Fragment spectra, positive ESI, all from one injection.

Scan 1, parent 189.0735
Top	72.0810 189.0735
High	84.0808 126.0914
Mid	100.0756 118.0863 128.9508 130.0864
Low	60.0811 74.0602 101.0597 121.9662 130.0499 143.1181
Small ions: 130.0499 C5H8NO3+, 84.0808 C5H10N+. No confident formula. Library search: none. Eluted at 0.3 min.

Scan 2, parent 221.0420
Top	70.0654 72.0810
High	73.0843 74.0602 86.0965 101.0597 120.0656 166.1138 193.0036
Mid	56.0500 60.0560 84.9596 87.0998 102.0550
Small ions: 102.0550 C4H8NO2+, 101.0597 C5H9O2+, 74.0602 C3H8NO+, 72.0810 C4H10N+, 70.0654 C4H8N+. No confident formula. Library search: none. Eluted at 0.3 min.

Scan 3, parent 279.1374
Top	72.0810 [C4H10N+]
High	136.0759 [C8H10NO+ (loss of C3H13NO3S)]
Mid	182.0816 [C9H12NO3+ (loss of C2H11NOS)]
Low	55.0547 [C4H7+] 80.9480 86.0965 120.0809 [C8H10N+ (loss of C3H13NO4S)] 149.0234 [C8H5O3+ (loss of C3H18N2OS)] 165.0547 215.1393
Likely formula C11H22N2O4S ([M+H]+, ion C11H23N2O4S+). Likely class: Carboxylic acids and derivatives. A better scan would help confirm this. Confidence 0.85. Eluted at 0.6 min.
Candidates for C11H22N2O4S [M+H]+, with the chance of each: CC(C)CC(NC(=O)C(N)CCS(C)=O)C(=O)O (in silico): 7%; CCC(C)C(NC(=O)C(N)CCS(C)=O)C(=O)O (in silico): 6%; not listed: 87%

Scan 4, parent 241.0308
Top	151.9835 [C3H6NO2S2+ (loss of C3H7NO2)]
High	74.0238 [C2H4NO2+ (loss of C4H9NO2S2)] 120.0115 [C3H6NO2S+ (loss of C3H7NO2S)] 122.0271 [C3H8NO2S+ (loss of C3H5NO2S)] 241.0311 [precursor]
Mid	70.0654 [C4H8N+ (loss of C2H5NO4S2)] 84.0808 [C5H10N+ (loss of CH3NO4S2)] 86.0964 [C5H12N+ (loss of CHNO4S2)] 110.0713 126.0662 137.0461 [C5H13S2+ (loss of CN2O4)] 142.0475 206.0814 224.0915
Likely Cystine, NC(CSSCC(N)C(=O)O)C(=O)O (C6H12N2O4S2, [M+H]+). Likely class: Carboxylic acids and derivatives. Confidence 0.82. Eluted at 0.3 min.
Candidates for C6H12N2O4S2 [M+H]+, with the chance of each: Cystine, NC(CSSCC(N)C(=O)O)C(=O)O: 82%; not listed: 18%

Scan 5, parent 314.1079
Top	70.0654 97.0284 [C5H5O2+]
High	84.0808 85.0284 [C4H5O2+] 127.0391 [C6H7O3+ (loss of C4H13NO7)] 145.0497 [C6H9O4+ (loss of C4H11NO6)] 251.1662
Mid	60.0560 71.0494 [C4H7O+] 89.0233 [C3H5O3+] 109.0284 [C6H5O2+] 129.1023 279.0707 [C10H15O9+ (loss of H2O + NH3)] 296.0738
Best ion formula, uncertain: C10H20NO10+. Confidence 0.56. Eluted at 0.3 min.

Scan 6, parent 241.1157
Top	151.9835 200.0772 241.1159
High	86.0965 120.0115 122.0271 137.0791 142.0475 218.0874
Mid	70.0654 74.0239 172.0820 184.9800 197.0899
The ion is C9H18N2NaO4+. A better scan would help confirm this. Eluted at 0.4 min.

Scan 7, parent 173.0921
Top	116.0706 [C5H10NO2+ (loss of C2H3NO)]
High	70.0654 [C4H8N+ (loss of C3H5NO3)]
Mid	72.0810 [C4H10N+ (loss of C3H3NO3)] 131.9299 149.9404 173.0921 [precursor]
Low	60.0560 84.0808 [C5H10N+ (loss of C2H3NO3)] 117.0739 127.0867 [C6H11N2O+ (loss of CH2O2)] 128.0707 [C6H10NO2+ (loss of CH3NO)] 128.1071 128.9509 130.0864 [C6H12NO2+ (loss of HNCO)]
Likely Glycyl-L-proline, NCC(=O)N1CCCC1C(=O)O or a close isomer (C7H12N2O3, [M+H]+). Likely class: Carboxylic acids and derivatives. Confidence 0.81. Eluted at 0.3 min.
Candidates for C7H12N2O3 [M+H]+, with the chance of each: Glycyl-L-proline, NCC(=O)N1CCCC1C(=O)O: 81%; not listed: 19%

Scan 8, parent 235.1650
Top	84.0808 [C5H10N+ (loss of C5H13NO4)] 98.9188
High	86.0964 [C5H12N+ (loss of C5H11NO4)]
Mid	72.0810 [C4H10N+ (loss of C6H13NO4)] 90.9766 106.0499 [C3H8NO3+ (loss of C7H15NO)] 110.0713 129.1024 [C6H13N2O+ (loss of C4H10O3)] 164.1069 [C10H14NO+ (loss of H9NO3)] 182.1179 [C10H16NO2+ (loss of 2 H2O + NH3)] 199.1443 [C10H19N2O2+ (loss of 2 H2O)] 217.0817 235.1650 [precursor]
Low	120.0034
Likely formula C10H22N2O4 ([M+H]+, ion C10H23N2O4+). Confidence 0.75. Eluted at 0.2 min.
Candidates for C10H22N2O4 [M+H]+, with the chance of each: 1-(5-aminopentylamino)-3,4,5-trihydroxypentan-2-one, NCCCCCNCC(=O)C(O)C(O)CO: 16%; NCCCCCNC(=O)CC(O)C(O)CO (in silico): 6%; not listed: 78%

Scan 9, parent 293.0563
Top	248.0350 [C10H11NNaO3S+ (loss of CH3NO)]
High	204.0091 [C8H7NNaO2S+ (loss of C3H7NO2)] 293.0564 [precursor]
Mid	249.0385
Low	205.0125 276.0299 [C11H11NNaO4S+ (loss of NH3)]
Likely 3-(Cystein-S-yl)paracetamol, CC(=O)Nc1ccc(O)c(SCC(N)C(=O)O)c1 (C11H14N2O4S, [M+Na]+). Confidence 0.75. Eluted at 0.5 min.
Candidates for C11H14N2O4S [M+Na]+, with the chance of each: 3-(Cystein-S-yl)paracetamol, CC(=O)Nc1ccc(O)c(SCC(N)C(=O)O)c1: 75%; not listed: 25%

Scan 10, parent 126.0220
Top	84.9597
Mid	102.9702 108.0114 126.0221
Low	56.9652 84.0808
The ion is C2H8NO3S+. Much of the strong signal is not assigned to this ion. Eluted at 0.3 min.

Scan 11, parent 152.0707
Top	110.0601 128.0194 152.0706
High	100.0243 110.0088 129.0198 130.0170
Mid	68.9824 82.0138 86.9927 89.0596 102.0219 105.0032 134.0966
The ion is C8H10NO2+. Much of the strong signal is not assigned to this ion. Eluted at 0.5 min.

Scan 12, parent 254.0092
Top	174.0526 [C8H9NNaO2+ (loss of SO3)]
Mid	87.0440 [C4H7O2+ (loss of C4H2NNaO3S)] 213.9231 254.0094 [precursor]
Low	89.0595 90.9766 106.8532 116.9378 124.9837 [C3H2NaO4+ (loss of C5H7NOS)] 129.1038 138.0871 211.1062 222.9438 232.9273
Likely Paracetamol sulfate, CC(=O)Nc1ccc(OS(=O)(=O)O)cc1 (C8H9NO5S, [M+Na]+). Likely class: Organic sulfuric acids and derivatives. This ion alone may not settle the call. Confidence 0.85. Eluted at 0.7 min.

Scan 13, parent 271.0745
Top	140.0166 [C6H6NOS+ (loss of C5H9NO3)] 182.0270 [C8H8NO2S+ from *Sc1cc(NC(C)=O)ccc1O]
High	208.0428 [C10H10NO2S+ (loss of CH5NO2)]
Low	141.0201 166.0321 [C8H8NOS+ (loss of C3H7NO3)] 183.0308 209.0463 225.0690 [C10H13N2O2S+ (loss of CH2O2)] 254.0479 [C11H12NO4S+ (loss of NH3)] 271.0745 [precursor]
Likely 3-(Cystein-S-yl)paracetamol, CC(=O)Nc1ccc(O)c(SCC(N)C(=O)O)c1 (C11H14N2O4S, [M+H]+). Likely class: Carboxylic acids and derivatives. Confidence 0.76. Eluted at 0.5 min.
Candidates for C11H14N2O4S [M+H]+, with the chance of each: 3-(Cystein-S-yl)paracetamol, CC(=O)Nc1ccc(O)c(SCC(N)C(=O)O)c1: 76%; not listed: 24%

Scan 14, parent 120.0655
Top	73.0843 74.0601 [C3H8NO+ (loss of CH2O2)]
High	56.0499 [C3H6N+ (loss of CH2O2 + H2O)] 72.0809
Mid	102.0549 [C4H8NO2+ (loss of H2O)]
Low	55.0546 56.0580 75.0635 84.0444 [C4H6NO+ (loss of 2 H2O)] 120.0655 [precursor]
[M+H]+ of C4H9NO3; best candidate, uncertain: threonine, CC(O)C(N)C(=O)O. Likely class: Carboxylic acids and derivatives. Confidence 0.65. Eluted at 0.3 min.
Candidates for C4H9NO3 [M+H]+, with the chance of each: threonine, CC(O)C(N)C(=O)O: 65%; not listed: 35%

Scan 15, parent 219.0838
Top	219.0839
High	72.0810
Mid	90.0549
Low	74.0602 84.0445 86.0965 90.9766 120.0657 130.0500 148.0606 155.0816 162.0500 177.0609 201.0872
Best ion formula, uncertain: C7H16NaO6+. This ion alone may not settle the call. Eluted at 0.3 min.

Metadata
Species: Homo sapiens
Mass spectrometer: Q Exactive
Preparation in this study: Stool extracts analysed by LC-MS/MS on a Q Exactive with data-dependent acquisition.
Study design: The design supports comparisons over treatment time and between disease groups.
Material: feces
Time: week 0
Clinical group: Crohn's disease
Dataset: Untargeted Metabolomics Samples UCSD
